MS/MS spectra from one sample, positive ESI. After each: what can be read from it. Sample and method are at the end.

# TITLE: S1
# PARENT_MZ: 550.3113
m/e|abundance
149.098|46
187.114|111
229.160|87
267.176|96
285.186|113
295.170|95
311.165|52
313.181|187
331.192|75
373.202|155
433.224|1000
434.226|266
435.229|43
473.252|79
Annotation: Tentative formulas, best first: C26H49NO9P+ (score 0.15, explains 100%). Retention 190 s.

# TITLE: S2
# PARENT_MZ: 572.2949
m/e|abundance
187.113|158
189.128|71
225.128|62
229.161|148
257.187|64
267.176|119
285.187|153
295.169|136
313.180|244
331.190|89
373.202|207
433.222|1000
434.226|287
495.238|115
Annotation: Tentative formulas, best first: C28H47NO9P+ (score 0.09, explains 97%). Retention 193 s.

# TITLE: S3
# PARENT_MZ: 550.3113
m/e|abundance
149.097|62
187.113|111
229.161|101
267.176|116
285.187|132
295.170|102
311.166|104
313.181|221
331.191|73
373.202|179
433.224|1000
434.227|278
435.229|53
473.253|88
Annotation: Tentative formulas, best first: C26H49NO9P+ (score 0.09, explains 100%). Retention 194 s.

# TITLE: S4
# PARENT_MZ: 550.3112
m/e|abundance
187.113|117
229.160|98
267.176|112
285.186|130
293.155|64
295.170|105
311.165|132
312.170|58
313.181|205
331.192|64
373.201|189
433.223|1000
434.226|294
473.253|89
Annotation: Tentative formulas, best first: C26H49NO9P+ (score 0.09, explains 100%). Retention 194 s.

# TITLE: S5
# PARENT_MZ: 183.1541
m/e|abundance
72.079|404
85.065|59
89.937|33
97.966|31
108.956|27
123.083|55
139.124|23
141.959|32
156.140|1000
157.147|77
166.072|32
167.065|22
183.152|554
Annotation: Small ions: 72.079 C4H10N+. Retention 198 s.

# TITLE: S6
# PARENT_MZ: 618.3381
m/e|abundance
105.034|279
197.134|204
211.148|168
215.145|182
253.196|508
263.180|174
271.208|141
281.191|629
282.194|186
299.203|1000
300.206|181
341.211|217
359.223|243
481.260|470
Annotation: Tentative formulas, best first: C30H53NO10P+ (score 0.15, explains 100%). Retention 208 s.

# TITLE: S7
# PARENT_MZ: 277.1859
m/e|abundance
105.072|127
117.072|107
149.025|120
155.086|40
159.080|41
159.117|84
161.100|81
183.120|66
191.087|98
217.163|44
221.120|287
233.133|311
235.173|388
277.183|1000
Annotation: Precursor loses C2H2O to 235.173, C2H4O2 to 217.163. Retention 209 s.

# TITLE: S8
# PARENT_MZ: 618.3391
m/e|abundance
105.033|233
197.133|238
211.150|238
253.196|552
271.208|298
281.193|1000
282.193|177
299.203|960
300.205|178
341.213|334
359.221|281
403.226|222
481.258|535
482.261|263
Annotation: Tentative formulas, best first: C30H53NO10P+ (score 0.25, explains 96%). Retention 211 s.

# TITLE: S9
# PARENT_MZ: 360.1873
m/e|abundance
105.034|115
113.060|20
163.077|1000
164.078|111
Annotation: No annotation. Retention 238 s.

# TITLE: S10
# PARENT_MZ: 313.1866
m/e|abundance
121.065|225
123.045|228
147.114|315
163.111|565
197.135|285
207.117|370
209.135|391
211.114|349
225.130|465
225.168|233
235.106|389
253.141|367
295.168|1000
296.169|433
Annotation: No confident match or formula. Retention 260 s.

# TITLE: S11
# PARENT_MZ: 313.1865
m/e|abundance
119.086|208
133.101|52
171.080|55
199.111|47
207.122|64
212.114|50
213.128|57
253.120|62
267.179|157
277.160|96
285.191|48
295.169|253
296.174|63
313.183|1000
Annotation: Precursor loses CO to 285.191, CH2O2 to 267.179. Tentative formulas, best first: C17H29O3S+ (score 0.40, explains 78%). Retention 274 s.

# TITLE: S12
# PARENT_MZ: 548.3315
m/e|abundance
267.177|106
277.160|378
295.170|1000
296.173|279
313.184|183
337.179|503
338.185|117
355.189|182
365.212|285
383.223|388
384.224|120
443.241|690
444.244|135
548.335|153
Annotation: Tentative formulas, best first: C27H51NO8P+ (score 0.08, explains 98%). Retention 289 s.

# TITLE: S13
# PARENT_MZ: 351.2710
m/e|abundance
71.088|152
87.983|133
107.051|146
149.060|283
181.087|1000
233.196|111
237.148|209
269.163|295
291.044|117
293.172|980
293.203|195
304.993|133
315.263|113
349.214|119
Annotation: No annotation. Retention 293 s.

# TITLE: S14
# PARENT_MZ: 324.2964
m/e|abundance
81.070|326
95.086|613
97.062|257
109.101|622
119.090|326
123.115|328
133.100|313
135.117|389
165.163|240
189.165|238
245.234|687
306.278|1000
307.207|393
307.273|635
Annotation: Small ions: 95.086 C7H11+. Retention 300 s.

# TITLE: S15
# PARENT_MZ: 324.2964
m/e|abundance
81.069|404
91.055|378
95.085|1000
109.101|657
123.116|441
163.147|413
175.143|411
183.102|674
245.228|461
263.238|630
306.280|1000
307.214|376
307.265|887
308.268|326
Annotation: No confident match or formula. Retention 301 s.

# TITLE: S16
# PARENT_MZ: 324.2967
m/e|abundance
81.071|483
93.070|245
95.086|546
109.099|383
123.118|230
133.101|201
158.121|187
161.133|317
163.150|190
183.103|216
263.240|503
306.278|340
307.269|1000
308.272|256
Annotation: Precursor loses NH3 to 307.269. Small ions: 123.118 C9H15+, 81.071 C6H9+. Retention 306 s.

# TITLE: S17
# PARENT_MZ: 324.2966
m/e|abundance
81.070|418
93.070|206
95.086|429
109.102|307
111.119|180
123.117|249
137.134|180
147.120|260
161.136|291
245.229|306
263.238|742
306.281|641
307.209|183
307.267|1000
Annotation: Small ions: 123.117 C9H15+, 109.102 C8H13+. Retention 306 s.

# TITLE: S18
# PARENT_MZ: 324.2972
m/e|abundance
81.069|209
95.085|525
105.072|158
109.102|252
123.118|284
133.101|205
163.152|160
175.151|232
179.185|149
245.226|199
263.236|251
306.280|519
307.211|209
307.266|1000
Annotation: Small ions: 123.118 C9H15+, 109.102 C8H13+. Retention 307 s.

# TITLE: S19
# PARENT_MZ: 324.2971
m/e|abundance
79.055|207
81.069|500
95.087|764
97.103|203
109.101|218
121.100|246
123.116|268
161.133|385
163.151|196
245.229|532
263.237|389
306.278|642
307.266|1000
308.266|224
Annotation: Small ions: 109.101 C8H13+, 95.087 C7H11+, 79.055 C6H7+. Retention 308 s.

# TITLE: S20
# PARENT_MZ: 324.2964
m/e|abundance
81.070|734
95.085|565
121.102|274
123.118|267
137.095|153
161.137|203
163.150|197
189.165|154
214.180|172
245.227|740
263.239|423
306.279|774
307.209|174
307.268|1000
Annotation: Precursor loses NH3 to 307.268. Small ions: 123.118 C9H15+, 121.102 C9H13+. Retention 308 s.

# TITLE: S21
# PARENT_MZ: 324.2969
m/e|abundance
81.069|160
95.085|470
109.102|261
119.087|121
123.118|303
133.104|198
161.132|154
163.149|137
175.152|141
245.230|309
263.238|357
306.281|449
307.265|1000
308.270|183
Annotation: Small ions: 123.118 C9H15+, 109.102 C8H13+. Retention 309 s.

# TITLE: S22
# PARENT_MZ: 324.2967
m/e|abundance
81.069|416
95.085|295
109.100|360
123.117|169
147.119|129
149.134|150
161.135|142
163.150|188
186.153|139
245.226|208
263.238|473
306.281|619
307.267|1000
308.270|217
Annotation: Precursor loses NH3 to 307.267. Retention 309 s.

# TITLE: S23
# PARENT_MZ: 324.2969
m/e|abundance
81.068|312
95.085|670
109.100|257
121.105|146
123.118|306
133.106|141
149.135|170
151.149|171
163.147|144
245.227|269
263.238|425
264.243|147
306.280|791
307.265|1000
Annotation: Small ions: 123.118 C9H15+. Retention 310 s.

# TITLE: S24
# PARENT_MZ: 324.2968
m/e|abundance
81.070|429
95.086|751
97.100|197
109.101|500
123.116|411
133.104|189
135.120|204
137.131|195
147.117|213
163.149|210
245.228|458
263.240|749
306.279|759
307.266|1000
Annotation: Small ions: 97.100 C7H13+, 81.070 C6H9+. Retention 310 s.

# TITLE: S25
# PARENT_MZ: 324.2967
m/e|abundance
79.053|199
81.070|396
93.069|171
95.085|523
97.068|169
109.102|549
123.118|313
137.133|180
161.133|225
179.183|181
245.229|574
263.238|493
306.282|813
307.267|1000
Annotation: Precursor loses NH3 to 307.267. Small ions: 123.118 C9H15+, 109.102 C8H13+. Retention 311 s.

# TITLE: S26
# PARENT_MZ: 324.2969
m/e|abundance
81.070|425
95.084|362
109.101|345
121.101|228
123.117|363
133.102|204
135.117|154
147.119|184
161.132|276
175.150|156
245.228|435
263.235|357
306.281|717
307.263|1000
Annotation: No confident match or formula. Retention 312 s.

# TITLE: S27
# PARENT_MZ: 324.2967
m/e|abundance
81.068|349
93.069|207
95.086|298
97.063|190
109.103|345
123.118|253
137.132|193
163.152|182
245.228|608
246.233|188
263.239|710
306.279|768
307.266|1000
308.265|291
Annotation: Small ions: 123.118 C9H15+, 109.103 C8H13+. Retention 313 s.

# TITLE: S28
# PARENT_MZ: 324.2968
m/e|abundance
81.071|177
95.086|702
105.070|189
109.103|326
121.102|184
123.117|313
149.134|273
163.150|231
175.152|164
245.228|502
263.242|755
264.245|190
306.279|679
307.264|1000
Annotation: Small ions: 123.117 C9H15+, 121.102 C9H13+, 95.086 C7H11+, 81.071 C6H9+. Retention 314 s.

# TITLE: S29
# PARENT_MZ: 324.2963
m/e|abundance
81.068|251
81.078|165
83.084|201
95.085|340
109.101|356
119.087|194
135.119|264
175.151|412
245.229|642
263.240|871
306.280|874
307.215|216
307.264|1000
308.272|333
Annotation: Small ions: 83.084 C6H11+. Retention 315 s.

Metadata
Species: Euphorbia amygdaloides
Instrument: Maxis II q-TOF
Study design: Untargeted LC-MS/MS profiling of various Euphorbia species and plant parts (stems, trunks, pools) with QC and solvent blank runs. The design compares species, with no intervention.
Preparation in this study: Plant extracts analysed on a Maxis II q-TOF with MS2 acquisition; solvent blanks and pooled QC injections interspersed.
Run details: material: stem
Title: Various plant parts
